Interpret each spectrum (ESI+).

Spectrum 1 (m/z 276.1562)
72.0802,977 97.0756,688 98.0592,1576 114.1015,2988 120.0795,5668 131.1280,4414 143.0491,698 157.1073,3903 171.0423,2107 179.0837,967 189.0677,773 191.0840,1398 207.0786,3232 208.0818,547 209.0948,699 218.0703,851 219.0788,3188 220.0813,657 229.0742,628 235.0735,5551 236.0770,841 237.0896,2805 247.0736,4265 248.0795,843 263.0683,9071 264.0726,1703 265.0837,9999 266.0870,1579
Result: Low-mass fragments fit 131.1280 C5H15N4+, 97.0756 C5H9N2+, 72.0802 C4H10N+. No confident formula. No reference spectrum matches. RT = 192 s

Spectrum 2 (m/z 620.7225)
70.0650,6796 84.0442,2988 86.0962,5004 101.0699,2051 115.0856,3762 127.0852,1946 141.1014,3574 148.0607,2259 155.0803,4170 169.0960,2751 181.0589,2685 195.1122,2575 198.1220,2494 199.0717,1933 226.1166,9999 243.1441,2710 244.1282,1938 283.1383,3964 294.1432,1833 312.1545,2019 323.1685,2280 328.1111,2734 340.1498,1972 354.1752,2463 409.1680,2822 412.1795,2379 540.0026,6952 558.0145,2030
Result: Reads as inorganic or metal-containing ion. A better scan would help confirm this. RT = 179 s

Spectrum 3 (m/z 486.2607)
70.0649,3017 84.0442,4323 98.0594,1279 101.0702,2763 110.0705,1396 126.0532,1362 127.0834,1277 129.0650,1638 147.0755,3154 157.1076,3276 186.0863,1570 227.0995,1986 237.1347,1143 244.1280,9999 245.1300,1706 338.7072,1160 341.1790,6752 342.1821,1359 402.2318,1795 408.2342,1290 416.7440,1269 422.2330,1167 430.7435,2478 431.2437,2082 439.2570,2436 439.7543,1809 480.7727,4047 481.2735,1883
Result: Low-mass fragments fit 101.0702 C4H9N2O+, 84.0442 C4H6NO+, 70.0649 C4H8N+. Possible markers: 84.0442 (glutamate or glutamine fragment), 70.0649 (proline immonium). No confident formula. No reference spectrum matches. RT = 147 s

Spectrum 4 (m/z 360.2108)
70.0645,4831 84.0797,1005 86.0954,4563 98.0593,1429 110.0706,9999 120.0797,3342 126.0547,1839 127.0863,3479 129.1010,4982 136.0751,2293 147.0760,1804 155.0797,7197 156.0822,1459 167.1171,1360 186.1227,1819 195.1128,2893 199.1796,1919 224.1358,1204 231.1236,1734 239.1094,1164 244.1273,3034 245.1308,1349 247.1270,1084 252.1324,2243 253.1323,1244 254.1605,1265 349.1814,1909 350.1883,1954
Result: Ion C16H30N3O6+, likely [M+H]+ of C16H29N3O6; structure open. A better scan would help confirm this. RT = 158 s.
Ranked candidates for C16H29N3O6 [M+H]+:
- Ile-Ile-Asp, CCC(C)C(N)C(=O)NC(C(=O)NC(CC(=O)O)C(=O)O)C(C)CC (0.09)
- Ile-Leu-Asp, CCC(C)C(N)C(=O)NC(CC(C)C)C(=O)NC(CC(=O)O)C(=O)O (0.07)
- Leu-Ile-Asp, CCC(C)C(NC(=O)C(N)CC(C)C)C(=O)NC(CC(=O)O)C(=O)O (0.07)
- Leu-Leu-Asp, CC(C)CC(N)C(=O)NC(CC(C)C)C(=O)NC(CC(=O)O)C(=O)O (0.05)
- other (0.72)
Peaks:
- 254.1605 C10H24NO6+
- 247.1270 C10H19N2O5+
- 244.1273 C10H18N3O4+
- 231.1236 C11H19O5+
- 199.1796 C11H23N2O+
- 195.1128 C10H15N2O2+
- 186.1227 C8H16N3O2+
- 167.1171 C9H15N2O+
- 155.0797 C7H11N2O2+
- 147.0760 C5H11N2O3+
- 136.0751 C8H10NO+
- 129.1010 C6H13N2O+
- 127.0863 C6H11N2O+
- 126.0547 C6H8NO2+
- 120.0797 C8H10N+
- 110.0706 C5H8N3+
- 98.0593 C5H8NO+
- 86.0954 C5H12N+
- 84.0797 C5H10N+
- 70.0645 C4H8N+

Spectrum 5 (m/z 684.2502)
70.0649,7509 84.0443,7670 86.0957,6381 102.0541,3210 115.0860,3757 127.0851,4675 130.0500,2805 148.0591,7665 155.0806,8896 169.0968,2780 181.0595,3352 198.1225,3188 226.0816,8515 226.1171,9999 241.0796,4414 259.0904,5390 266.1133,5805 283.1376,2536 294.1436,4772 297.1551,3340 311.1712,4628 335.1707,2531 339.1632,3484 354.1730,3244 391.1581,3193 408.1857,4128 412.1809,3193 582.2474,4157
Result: Low-mass fragments fit 115.0860 C5H11N2O+, 102.0541 C4H8NO2+, 86.0957 C5H12N+, 84.0443 C4H6NO+, 70.0649 C4H8N+. Possible markers: 86.0957 (leucine or isoleucine immonium), 84.0443 (glutamate or glutamine fragment), 70.0649 (proline immonium). No confident formula. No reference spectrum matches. RT = 180 s

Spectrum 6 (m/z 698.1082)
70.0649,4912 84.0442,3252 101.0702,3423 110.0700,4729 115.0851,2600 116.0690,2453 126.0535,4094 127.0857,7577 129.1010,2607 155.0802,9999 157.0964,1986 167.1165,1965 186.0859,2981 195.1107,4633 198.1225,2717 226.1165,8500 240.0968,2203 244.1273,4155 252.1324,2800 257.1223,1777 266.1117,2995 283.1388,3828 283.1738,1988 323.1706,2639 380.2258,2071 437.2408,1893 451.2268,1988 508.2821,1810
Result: Low-mass fragments fit 116.0690 C5H10NO2+, 115.0851 C5H11N2O+, 101.0702 C4H9N2O+, 84.0442 C4H6NO+, 70.0649 C4H8N+. Possible markers: 84.0442 (glutamate or glutamine fragment), 70.0649 (proline immonium). Formula candidates: C30H24N3O17+ (96% of fragment height). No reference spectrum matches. RT = 173 s

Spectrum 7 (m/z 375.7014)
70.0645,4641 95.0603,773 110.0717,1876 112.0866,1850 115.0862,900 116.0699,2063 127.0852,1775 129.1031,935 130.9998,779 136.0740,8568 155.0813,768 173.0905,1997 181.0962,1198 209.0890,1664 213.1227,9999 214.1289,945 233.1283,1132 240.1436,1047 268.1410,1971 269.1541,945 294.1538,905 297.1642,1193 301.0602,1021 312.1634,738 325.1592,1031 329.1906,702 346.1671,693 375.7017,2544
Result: Low-mass fragments fit 129.1031 C6H13N2O+, 116.0699 C5H10NO2+, 115.0862 C5H11N2O+, 95.0603 C5H7N2+, 70.0645 C4H8N+. Possible markers: 70.0645 (proline immonium). No confident formula. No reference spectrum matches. RT = 131 s

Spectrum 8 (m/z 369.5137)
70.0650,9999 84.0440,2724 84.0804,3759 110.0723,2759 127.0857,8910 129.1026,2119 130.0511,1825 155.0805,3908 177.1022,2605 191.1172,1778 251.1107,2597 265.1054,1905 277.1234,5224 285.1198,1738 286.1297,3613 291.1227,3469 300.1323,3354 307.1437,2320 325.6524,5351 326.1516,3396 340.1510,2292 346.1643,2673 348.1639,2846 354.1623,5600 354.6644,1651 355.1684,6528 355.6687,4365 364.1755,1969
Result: Low-mass fragments fit 84.0804 C5H10N+, 70.0650 C4H8N+. Possible markers: 84.0804 (lysine or pipecolate immonium), 70.0650 (proline immonium). No confident formula. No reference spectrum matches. RT = 155 s

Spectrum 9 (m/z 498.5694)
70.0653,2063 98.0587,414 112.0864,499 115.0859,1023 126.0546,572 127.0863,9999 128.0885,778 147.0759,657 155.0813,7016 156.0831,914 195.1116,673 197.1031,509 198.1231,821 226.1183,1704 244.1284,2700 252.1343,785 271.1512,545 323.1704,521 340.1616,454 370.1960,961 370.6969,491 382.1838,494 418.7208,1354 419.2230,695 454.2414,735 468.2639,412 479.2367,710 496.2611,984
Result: Low-mass fragments fit 115.0859 C5H11N2O+, 70.0653 C4H8N+. Possible markers: 70.0653 (proline immonium). No confident formula. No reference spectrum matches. RT = 100 s

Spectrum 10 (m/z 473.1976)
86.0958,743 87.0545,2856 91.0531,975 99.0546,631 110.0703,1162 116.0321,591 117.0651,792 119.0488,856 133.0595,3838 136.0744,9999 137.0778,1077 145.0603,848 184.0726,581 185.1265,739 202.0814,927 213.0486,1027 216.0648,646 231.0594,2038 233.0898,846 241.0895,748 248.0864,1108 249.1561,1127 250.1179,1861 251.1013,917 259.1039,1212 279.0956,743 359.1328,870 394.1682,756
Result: Low-mass fragments fit 87.0545 C3H7N2O+, 86.0958 C5H12N+. No confident formula. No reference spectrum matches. RT = 184 s

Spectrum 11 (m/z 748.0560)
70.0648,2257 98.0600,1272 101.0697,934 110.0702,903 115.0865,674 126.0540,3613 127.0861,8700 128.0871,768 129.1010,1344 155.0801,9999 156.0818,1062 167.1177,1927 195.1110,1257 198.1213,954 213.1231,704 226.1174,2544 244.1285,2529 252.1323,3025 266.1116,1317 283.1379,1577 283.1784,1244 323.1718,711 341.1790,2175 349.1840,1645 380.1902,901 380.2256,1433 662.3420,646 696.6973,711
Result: Low-mass fragments fit 115.0865 C5H11N2O+, 101.0697 C4H9N2O+, 70.0648 C4H8N+. Possible markers: 70.0648 (proline immonium). No confident formula. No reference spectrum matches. RT = 167 s

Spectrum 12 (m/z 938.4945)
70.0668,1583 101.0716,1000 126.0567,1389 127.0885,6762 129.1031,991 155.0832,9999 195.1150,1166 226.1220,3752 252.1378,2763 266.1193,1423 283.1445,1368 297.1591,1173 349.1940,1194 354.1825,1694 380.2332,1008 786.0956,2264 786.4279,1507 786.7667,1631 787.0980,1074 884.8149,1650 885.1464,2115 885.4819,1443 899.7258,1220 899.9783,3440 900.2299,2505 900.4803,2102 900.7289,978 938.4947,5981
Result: Low-mass fragments fit 129.1031 C6H13N2O+, 101.0716 C4H9N2O+. No confident formula. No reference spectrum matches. RT = 176 s

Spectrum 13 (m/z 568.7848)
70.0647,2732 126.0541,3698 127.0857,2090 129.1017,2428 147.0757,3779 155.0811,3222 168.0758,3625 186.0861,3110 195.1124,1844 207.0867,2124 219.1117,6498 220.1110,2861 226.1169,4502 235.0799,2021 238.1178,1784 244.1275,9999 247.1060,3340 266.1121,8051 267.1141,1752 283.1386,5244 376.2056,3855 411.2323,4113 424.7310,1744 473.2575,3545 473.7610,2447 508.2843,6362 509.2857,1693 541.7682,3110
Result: Low-mass fragments fit 70.0647 C4H8N+. Possible markers: 70.0647 (proline immonium). No confident formula. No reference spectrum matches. RT = 144 s

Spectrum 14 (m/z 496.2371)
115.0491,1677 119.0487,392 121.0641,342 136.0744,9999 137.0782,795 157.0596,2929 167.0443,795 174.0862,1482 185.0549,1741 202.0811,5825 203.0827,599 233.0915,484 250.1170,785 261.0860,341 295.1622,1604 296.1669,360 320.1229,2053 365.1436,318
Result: Ion C22H34N5O8+, likely [M+H]+ of C22H33N5O8; structure open. A better scan would help confirm this. RT = 179 s.
Ranked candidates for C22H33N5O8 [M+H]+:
- CCC(C)C(NC(=O)C(Cc1ccc(O)cc1)NC(=O)C(CC(N)=O)NC(=O)C(N)CO)C(=O)O (in silico) (0.06)
- CC(C)CC(NC(=O)C(Cc1ccc(O)cc1)NC(=O)C(CC(N)=O)NC(=O)C(N)CO)C(=O)O (in silico) (0.05)
- other (0.89)
Peaks:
- 320.1229 C15H18N3O5+
- 250.1170 C12H16N3O3+
- 233.0915 C12H13N2O3+
- 202.0811 C7H12N3O4+
- 185.0549 C7H9N2O4+
- 174.0862 C6H12N3O3+
- 167.0443 C7H7N2O3+
- 157.0596 C6H9N2O3+
- 136.0744 C8H10NO+
- 115.0491 C4H7N2O2+

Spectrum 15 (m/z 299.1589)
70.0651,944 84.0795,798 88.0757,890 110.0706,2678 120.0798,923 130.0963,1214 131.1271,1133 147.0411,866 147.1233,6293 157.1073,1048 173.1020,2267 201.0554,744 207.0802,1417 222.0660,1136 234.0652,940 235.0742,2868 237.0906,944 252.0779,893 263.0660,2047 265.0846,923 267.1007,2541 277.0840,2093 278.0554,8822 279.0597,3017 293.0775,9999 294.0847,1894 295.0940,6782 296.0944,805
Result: Low-mass fragments fit 147.1233 C5H15N4O+, 88.0757 C4H10NO+, 84.0795 C5H10N+, 70.0651 C4H8N+. No confident formula. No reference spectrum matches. RT = 187 s

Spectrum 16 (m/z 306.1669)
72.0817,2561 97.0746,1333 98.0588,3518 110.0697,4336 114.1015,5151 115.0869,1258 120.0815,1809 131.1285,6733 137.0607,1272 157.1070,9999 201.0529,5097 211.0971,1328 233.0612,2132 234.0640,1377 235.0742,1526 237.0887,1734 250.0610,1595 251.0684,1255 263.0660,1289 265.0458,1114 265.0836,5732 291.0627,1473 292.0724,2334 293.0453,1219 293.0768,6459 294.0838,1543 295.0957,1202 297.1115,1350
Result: Low-mass fragments fit 131.1285 C5H15N4+, 120.0815 C8H10N+, 115.0869 C5H11N2O+, 72.0817 C4H10N+. Possible markers: 120.0815 (phenylalanine immonium). No confident formula. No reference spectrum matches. RT = 195 s

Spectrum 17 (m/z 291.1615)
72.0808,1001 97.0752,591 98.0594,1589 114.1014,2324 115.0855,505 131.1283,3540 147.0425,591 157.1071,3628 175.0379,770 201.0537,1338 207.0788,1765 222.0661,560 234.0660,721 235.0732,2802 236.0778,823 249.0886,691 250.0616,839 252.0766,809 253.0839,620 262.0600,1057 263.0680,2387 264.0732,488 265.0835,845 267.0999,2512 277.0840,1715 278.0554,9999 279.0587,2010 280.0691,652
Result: Low-mass fragments fit 131.1283 C5H15N4+, 72.0808 C4H10N+. No confident formula. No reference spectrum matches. RT = 192 s

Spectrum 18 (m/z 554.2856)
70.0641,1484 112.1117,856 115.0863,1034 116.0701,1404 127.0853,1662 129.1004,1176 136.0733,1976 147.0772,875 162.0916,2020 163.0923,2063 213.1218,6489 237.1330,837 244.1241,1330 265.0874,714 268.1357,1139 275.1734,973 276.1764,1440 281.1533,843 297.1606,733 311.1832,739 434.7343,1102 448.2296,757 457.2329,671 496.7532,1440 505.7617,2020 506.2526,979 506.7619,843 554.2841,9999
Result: Low-mass fragments fit 116.0701 C5H10NO2+, 115.0863 C5H11N2O+, 112.1117 C7H14N+, 70.0641 C4H8N+. Possible markers: 70.0641 (proline immonium). No confident formula. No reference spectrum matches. RT = 181 s

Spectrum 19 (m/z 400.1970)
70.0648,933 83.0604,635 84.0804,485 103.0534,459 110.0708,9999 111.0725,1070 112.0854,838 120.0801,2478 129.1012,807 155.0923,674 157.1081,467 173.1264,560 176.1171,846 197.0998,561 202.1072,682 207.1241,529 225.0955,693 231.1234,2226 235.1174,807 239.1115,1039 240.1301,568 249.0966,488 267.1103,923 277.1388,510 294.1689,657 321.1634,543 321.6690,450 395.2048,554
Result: Low-mass fragments fit 83.0604 C4H7N2+, 70.0648 C4H8N+. No confident formula. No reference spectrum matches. RT = 189 s

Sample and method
Species: Homo sapiens
Acquired on: maXis
Preparation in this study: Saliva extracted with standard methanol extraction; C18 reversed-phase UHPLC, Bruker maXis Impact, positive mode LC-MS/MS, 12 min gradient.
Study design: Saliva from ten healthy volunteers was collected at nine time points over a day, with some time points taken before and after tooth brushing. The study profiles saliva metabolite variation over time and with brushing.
Extract: methanol
Material: saliva
Treatment: before tooth brushing
Time: time point 7
Study: SEED - Saliva Metabolomics
